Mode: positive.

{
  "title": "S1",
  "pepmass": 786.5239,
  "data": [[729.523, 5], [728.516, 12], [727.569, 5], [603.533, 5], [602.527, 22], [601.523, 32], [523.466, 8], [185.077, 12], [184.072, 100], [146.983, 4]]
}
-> The ion is C42H77NO10P+. Retention time: 492 s.

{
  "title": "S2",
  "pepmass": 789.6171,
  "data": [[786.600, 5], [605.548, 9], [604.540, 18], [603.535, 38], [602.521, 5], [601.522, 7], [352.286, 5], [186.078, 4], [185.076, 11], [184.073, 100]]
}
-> Probably PC 36:1, C44H86NO8P, as [M+H]+. The selected precursor is its M+1 isotope peak. Retention time: 562 s.

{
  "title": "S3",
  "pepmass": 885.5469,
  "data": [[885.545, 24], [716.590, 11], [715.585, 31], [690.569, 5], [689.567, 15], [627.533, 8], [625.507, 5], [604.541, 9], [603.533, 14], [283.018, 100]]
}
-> Fragment formulas: 715.585 C43H80NaO6+, 283.018 C6H13NaO9P+. C45H83NaO13P+; most likely C45H83O13P as [M+Na]+. No structure assigned. Likely class: Glycerophospholipids. Retention time: 581 s.

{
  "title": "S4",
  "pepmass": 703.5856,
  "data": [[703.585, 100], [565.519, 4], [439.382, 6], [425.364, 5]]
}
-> Ion formula probably C42H80NaO6+. Retention time: 737 s.

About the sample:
Instrument: maXis
This injection: method: C18 reverse phase, positive ESI, maXis Impact; run type: blank
Dataset: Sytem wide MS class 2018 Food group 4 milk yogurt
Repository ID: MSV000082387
